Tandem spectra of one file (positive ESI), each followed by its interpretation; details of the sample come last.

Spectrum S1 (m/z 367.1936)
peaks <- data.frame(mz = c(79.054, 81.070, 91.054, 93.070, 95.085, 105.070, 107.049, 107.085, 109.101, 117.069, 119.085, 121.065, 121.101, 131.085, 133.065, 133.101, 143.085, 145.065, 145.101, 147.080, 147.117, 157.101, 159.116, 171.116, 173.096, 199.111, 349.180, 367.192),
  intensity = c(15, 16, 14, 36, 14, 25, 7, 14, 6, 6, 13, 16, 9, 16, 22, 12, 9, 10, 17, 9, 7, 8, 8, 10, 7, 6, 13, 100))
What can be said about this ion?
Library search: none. Ranked ion formulas (unconfirmed): C20H31O4S+ (score 0.89, explains 95%). Assuming C20H31O4S+: assigned ions: 199.111 C14H15O+, 173.096 C12H13O+, 171.116 C13H15+, 159.116 C12H15+, 157.101 C12H13+, 147.117 C11H15+, 147.080 C10H11O+, 145.065 C10H9O+, 143.085 C11H11+, 133.065 C9H9O+, 131.085 C10H11+, 121.065 C8H9O+, 119.085 C9H11+, 117.069 C9H9+, 109.101 C8H13+, 107.085 C8H11+, 107.049 C7H7O+, 105.070 C8H9+, 95.085 C7H11+, 93.070 C7H9+, 91.054 C7H7+, 81.070 C6H9+, 79.054 C6H7+. Eluted at 9.1 min.

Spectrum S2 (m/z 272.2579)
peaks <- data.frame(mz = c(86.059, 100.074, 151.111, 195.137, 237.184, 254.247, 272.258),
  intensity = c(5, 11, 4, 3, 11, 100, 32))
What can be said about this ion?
Tentative composition C16H34NO2+. This scan alone may not settle the call. Eluted at 9.1 min.
Peak assignments: 254.247 = C16H32NO+ (loss of H2O); 272.258 = C16H34NO2+ precursor

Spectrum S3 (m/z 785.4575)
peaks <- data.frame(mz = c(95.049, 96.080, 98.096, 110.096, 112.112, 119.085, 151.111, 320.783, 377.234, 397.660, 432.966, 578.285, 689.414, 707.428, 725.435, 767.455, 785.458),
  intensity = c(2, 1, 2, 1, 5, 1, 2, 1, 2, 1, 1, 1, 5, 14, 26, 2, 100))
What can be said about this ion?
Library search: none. Formula: undetermined. Precursor loses C2H4O2 to 725.435. Small ions: 151.111 C10H15O+, 112.112 C7H14N+, 110.096 C7H12N+, 98.096 C6H12N+, 95.049 C6H7O+. Eluted at 9.2 min.

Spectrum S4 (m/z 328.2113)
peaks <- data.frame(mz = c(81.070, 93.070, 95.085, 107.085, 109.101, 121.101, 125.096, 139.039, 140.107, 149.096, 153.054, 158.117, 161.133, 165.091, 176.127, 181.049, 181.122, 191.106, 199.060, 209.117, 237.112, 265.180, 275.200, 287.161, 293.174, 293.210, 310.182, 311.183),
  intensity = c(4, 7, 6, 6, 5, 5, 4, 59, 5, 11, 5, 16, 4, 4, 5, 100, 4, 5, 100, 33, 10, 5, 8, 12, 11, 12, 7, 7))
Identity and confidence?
Likely formula C17H26O5 ([M+NH4]+, ion C17H30NO5+). Eluted at 9.2 min.
Peak assignments: 81.070 = C6H9+; 93.070 = C7H9+; 95.085 = C7H11+; 107.085 = C8H11+; 109.101 = C8H13+; 139.039 = C7H7O3+; 149.096 = C10H13O+; 153.054 = C8H9O3+; 158.117 = C8H16NO2+; 161.133 = C12H17+; 165.091 = C10H13O2+; 176.127 = C8H18NO3+; 181.122 = C11H17O2+; 199.060 = C9H11O5+; 209.117 = C12H17O3+; 265.180 = C16H25O3+ (loss of CH5NO2); 293.174 = C17H25O4+ (loss of H2O + NH3)

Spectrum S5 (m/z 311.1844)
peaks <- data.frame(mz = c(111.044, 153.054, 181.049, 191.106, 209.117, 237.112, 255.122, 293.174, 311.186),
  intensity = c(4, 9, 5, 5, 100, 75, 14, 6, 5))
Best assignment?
Likely formula C17H26O5 ([M+H]+, ion C17H27O5+). Eluted at 9.2 min.
Peak assignments: 111.044 = C6H7O2+; 153.054 = C8H9O3+; 181.049 = C9H9O4+; 191.106 = C12H15O2+; 209.117 = C12H17O3+; 237.112 = C13H17O4+ (loss of C4H10O); 255.122 = C13H19O5+ (loss of C4H8); 293.174 = C17H25O4+ (loss of H2O); 311.186 = C17H27O5+ precursor

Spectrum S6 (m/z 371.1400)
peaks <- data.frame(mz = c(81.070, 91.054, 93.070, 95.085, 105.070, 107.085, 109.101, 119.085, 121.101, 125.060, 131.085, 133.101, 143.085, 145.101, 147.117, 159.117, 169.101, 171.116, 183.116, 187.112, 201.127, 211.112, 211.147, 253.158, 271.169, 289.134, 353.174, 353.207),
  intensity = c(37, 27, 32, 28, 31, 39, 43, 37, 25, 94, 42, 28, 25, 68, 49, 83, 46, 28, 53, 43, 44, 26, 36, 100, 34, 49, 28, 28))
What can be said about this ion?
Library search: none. Ranked ion formulas (unconfirmed): C22H24ClO3+ (score 0.17, explains 96%). Small ions: 171.116 C13H15+, 169.101 C13H13+, 159.117 C12H15+, 147.117 C11H15+, 143.085 C11H11+, 131.085 C10H11+, 125.060 C7H9O2+, 119.085 C9H11+, 109.101 C8H13+, 107.085 C8H11+, 105.070 C8H9+, 95.085 C7H11+, 93.070 C7H9+, 91.054 C7H7+, 81.070 C6H9+. Commonly read as 91.054 (benzyl or tropylium), though other structures fit. Eluted at 9.2 min.

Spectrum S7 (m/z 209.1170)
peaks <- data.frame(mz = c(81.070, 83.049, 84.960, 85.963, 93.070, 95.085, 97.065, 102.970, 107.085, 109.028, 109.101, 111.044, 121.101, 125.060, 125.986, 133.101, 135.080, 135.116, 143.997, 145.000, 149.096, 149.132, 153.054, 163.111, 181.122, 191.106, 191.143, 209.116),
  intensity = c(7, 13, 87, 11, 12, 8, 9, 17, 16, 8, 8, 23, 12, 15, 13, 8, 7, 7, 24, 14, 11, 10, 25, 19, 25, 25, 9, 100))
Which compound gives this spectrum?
Composition C12H17O3+; not identified further. Eluted at 9.2 min.
Peak assignments: 81.070 = C6H9+; 83.049 = C5H7O+; 93.070 = C7H9+; 95.085 = C7H11+; 97.065 = C6H9O+; 107.085 = C8H11+; 109.028 = C6H5O2+; 109.101 = C8H13+; 111.044 = C6H7O2+ (loss of C6H10O); 125.060 = C7H9O2+ (loss of C5H8O); 135.080 = C9H11O+ (loss of C3H6O2); 135.116 = C10H15+ (loss of C2H2O3); 149.096 = C10H13O+ (loss of C2H4O2); 153.054 = C8H9O3+ (loss of C4H8); 163.111 = C11H15O+ (loss of CH2O2); 181.122 = C11H17O2+ (loss of CO); 191.106 = C12H15O2+ (loss of H2O); 209.116 = C12H17O3+ precursor

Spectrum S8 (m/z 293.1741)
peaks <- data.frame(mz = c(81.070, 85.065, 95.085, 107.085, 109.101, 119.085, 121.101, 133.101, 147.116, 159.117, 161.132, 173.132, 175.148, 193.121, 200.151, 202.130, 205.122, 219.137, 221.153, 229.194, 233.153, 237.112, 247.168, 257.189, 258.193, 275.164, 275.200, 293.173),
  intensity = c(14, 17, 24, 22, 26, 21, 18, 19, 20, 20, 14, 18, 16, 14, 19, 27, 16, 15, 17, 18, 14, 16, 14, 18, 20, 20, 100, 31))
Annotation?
Tentative composition C17H25O4+. Eluted at 9.2 min.
Peak assignments: 81.070 = C6H9+; 85.065 = C5H9O+; 95.085 = C7H11+; 107.085 = C8H11+; 109.101 = C8H13+; 119.085 = C9H11+; 147.116 = C11H15+; 159.117 = C12H15+; 161.132 = C12H17+; 173.132 = C13H17+; 175.148 = C13H19+; 193.121 = C12H17O2+; 205.122 = C13H17O2+ (loss of C4H8O2); 219.137 = C14H19O2+ (loss of C3H6O2); 221.153 = C14H21O2+ (loss of C3H4O2); 233.153 = C15H21O2+ (loss of C2H4O2); 237.112 = C13H17O4+ (loss of C4H8); 247.168 = C16H23O2+ (loss of CH2O2); 275.164 = C17H23O3+ (loss of H2O); 293.173 = C17H25O4+ precursor

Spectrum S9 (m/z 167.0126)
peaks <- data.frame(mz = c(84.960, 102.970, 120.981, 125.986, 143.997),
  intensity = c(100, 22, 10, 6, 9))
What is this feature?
Reads as inorganic or metal-containing ion. Eluted at 9.2 min.

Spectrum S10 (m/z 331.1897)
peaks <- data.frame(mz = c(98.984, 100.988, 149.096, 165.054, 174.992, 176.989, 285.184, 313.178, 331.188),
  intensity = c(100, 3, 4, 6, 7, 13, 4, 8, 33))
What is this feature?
Composition C20H27O4+; not identified further. This scan alone may not settle the call. Much of the strong signal is not assigned to this ion. Eluted at 9.3 min.

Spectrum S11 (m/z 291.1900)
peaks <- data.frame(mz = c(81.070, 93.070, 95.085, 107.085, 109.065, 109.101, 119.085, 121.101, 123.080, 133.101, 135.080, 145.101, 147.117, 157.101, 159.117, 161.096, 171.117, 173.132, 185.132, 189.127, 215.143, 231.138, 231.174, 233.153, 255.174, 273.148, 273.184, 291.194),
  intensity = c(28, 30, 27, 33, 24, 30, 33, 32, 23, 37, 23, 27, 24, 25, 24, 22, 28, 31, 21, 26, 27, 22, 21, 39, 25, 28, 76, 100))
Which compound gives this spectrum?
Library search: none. Formula: undetermined. Small ions: 173.132 C13H17+, 171.117 C13H15+, 159.117 C12H15+, 157.101 C12H13+, 147.117 C11H15+, 119.085 C9H11+, 109.101 C8H13+, 107.085 C8H11+, 95.085 C7H11+, 93.070 C7H9+, 81.070 C6H9+. Eluted at 9.3 min.

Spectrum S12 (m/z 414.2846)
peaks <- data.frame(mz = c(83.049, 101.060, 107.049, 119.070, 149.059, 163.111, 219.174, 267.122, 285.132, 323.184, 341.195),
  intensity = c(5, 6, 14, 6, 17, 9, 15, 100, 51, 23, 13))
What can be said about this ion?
Composition C22H40NO6+; not identified further. Much of the strong signal is not assigned to this ion. Eluted at 9.3 min.

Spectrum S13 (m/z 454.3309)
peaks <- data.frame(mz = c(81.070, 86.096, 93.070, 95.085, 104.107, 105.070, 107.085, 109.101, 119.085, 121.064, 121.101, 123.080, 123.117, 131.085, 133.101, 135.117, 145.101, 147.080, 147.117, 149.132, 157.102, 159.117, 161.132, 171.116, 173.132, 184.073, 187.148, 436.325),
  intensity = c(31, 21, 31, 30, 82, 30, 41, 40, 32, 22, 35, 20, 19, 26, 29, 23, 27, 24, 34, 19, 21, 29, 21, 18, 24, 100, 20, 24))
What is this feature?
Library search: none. Formula: undetermined. Small ions: 173.132 C13H17+, 171.116 C13H15+, 161.132 C12H17+, 159.117 C12H15+, 157.102 C12H13+, 149.132 C11H17+, 147.117 C11H15+, 135.117 C10H15+, 131.085 C10H11+, 123.117 C9H15+, 123.080 C8H11O+, 121.064 C8H9O+, 119.085 C9H11+, 109.101 C8H13+, 107.085 C8H11+, 105.070 C8H9+, 104.107 C5H14NO+, 95.085 C7H11+, 93.070 C7H9+, 86.096 C5H12N+, 81.070 C6H9+. Commonly read as 104.107 (choline), though other structures fit. Eluted at 9.3 min.

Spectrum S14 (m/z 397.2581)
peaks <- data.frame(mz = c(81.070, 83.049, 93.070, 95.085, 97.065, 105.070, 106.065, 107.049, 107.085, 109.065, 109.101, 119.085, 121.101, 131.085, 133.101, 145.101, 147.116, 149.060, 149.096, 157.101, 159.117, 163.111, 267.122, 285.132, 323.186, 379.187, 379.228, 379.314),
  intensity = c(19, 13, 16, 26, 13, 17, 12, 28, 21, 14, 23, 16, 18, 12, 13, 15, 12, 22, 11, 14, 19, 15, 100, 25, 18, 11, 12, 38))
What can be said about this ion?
Likely formula C22H36O6 ([M+H]+, ion C22H37O6+). Eluted at 9.3 min.
Peak assignments: 81.070 = C6H9+; 83.049 = C5H7O+; 93.070 = C7H9+; 95.085 = C7H11+; 97.065 = C6H9O+; 105.070 = C8H9+; 107.049 = C7H7O+; 107.085 = C8H11+; 109.065 = C7H9O+; 109.101 = C8H13+; 119.085 = C9H11+; 131.085 = C10H11+; 147.116 = C11H15+; 149.060 = C9H9O2+; 149.096 = C10H13O+; 157.101 = C12H13+; 159.117 = C12H15+; 163.111 = C11H15O+; 267.122 = C14H19O5+; 285.132 = C14H21O6+
Candidates for C22H36O6 [M+H]+, with the chance of each: CC(C)(C)c1cc(CCC(=O)OCC(CO)(CO)CO)cc(C(C)(C)C)c1O, p=44%; none of these, p=56%

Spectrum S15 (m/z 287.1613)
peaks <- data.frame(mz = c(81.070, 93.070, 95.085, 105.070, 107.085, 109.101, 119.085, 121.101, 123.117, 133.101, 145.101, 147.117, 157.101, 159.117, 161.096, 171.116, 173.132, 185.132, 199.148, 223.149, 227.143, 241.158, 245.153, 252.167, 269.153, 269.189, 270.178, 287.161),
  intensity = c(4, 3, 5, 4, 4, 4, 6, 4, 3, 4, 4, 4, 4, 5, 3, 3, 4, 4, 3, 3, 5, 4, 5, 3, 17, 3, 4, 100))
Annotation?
Likely formula C16H24O3 ([M+Na]+, ion C16H24NaO3+). Eluted at 9.3 min.
Peak assignments: 81.070 = C6H9+; 93.070 = C7H9+; 95.085 = C7H11+; 105.070 = C8H9+; 107.085 = C8H11+; 109.101 = C8H13+; 119.085 = C9H11+; 123.117 = C9H15+; 147.117 = C11H15+; 157.101 = C12H13+; 159.117 = C12H15+; 161.096 = C11H13O+; 171.116 = C13H15+; 173.132 = C13H17+; 185.132 = C14H17+; 199.148 = C15H19+ (loss of CH5NaO3); 227.143 = C16H19O+ (loss of H5NaO2); 245.153 = C16H21O2+ (loss of H3NaO); 287.161 = C16H24NaO3+ precursor

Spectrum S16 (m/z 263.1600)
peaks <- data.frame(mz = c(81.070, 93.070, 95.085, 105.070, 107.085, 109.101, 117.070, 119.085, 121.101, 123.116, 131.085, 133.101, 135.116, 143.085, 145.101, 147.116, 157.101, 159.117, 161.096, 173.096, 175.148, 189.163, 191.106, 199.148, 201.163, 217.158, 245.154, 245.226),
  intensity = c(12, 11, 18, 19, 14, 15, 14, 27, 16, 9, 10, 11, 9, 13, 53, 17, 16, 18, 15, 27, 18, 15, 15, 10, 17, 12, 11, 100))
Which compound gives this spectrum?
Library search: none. Formula: undetermined. Small ions: 135.116 C10H15+, 123.116 C9H15+, 109.101 C8H13+, 107.085 C8H11+, 95.085 C7H11+, 93.070 C7H9+, 81.070 C6H9+. Eluted at 9.3 min.

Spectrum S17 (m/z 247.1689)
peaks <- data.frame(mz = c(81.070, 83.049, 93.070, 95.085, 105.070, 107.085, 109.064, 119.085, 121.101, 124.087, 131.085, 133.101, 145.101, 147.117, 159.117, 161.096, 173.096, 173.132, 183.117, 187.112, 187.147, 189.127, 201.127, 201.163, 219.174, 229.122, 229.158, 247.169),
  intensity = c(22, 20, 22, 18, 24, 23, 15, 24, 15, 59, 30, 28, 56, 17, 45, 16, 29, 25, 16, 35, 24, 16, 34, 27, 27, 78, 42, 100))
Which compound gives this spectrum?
Composition C16H23O2+; not identified further. Eluted at 9.4 min.
Peak assignments: 81.070 = C6H9+; 83.049 = C5H7O+; 93.070 = C7H9+; 95.085 = C7H11+; 105.070 = C8H9+; 107.085 = C8H11+; 109.064 = C7H9O+; 119.085 = C9H11+; 131.085 = C10H11+; 147.117 = C11H15+; 159.117 = C12H15+ (loss of C4H8O2); 161.096 = C11H13O+ (loss of C5H10O); 173.096 = C12H13O+ (loss of C4H10O); 173.132 = C13H17+ (loss of C3H6O2); 183.117 = C14H15+ (loss of C2H8O2); 187.112 = C13H15O+ (loss of C3H8O); 187.147 = C14H19+ (loss of C2H4O2); 189.127 = C13H17O+ (loss of C3H6O); 201.127 = C14H17O+ (loss of C2H6O); 201.163 = C15H21+ (loss of CH2O2); 219.174 = C15H23O+ (loss of CO); 229.158 = C16H21O+ (loss of H2O); 247.169 = C16H23O2+ precursor

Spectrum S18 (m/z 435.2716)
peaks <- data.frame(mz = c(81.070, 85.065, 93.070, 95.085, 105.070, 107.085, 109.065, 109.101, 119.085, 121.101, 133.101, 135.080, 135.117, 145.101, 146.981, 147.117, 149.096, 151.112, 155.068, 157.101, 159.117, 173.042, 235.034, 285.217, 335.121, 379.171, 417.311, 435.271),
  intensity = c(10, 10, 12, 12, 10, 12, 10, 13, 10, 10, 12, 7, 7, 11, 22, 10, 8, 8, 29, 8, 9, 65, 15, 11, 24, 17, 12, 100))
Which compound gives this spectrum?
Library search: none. Formula: undetermined. Small ions: 159.117 C12H15+, 157.101 C12H13+, 151.112 C10H15O+, 149.096 C10H13O+, 147.117 C11H15+, 135.117 C10H15+, 135.080 C9H11O+, 119.085 C9H11+, 109.101 C8H13+, 109.065 C7H9O+, 107.085 C8H11+, 105.070 C8H9+, 95.085 C7H11+, 93.070 C7H9+, 85.065 C5H9O+, 81.070 C6H9+. Eluted at 9.4 min.

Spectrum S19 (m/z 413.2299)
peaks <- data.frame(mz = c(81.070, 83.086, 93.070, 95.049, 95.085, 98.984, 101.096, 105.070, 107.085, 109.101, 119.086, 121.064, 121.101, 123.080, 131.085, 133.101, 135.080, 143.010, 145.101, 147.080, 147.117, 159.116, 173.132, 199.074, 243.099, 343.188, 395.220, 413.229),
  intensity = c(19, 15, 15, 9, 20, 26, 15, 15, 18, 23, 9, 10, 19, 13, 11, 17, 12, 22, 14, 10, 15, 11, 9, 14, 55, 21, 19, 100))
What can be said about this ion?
Likely formula C18H37O8P ([M+H]+, ion C18H38O8P+). Likely class: Organic phosphoric acids and derivatives. Eluted at 9.4 min.
Peak assignments: 81.070 = C6H9+; 83.086 = C6H11+; 93.070 = C7H9+; 95.049 = C6H7O+; 95.085 = C7H11+; 98.984 = H4O4P+; 101.096 = C6H13O+; 105.070 = C8H9+; 107.085 = C8H11+; 109.101 = C8H13+; 119.086 = C9H11+; 121.064 = C8H9O+; 123.080 = C8H11O+; 131.085 = C10H11+; 135.080 = C9H11O+; 143.010 = C2H8O5P+; 147.080 = C10H11O+; 147.117 = C11H15+; 159.116 = C12H15+; 173.132 = C13H17+; 243.099 = C8H20O6P+; 343.188 = C14H32O7P+ (loss of C4H6O); 395.220 = C18H36O7P+ (loss of H2O); 413.229 = C18H38O8P+ precursor
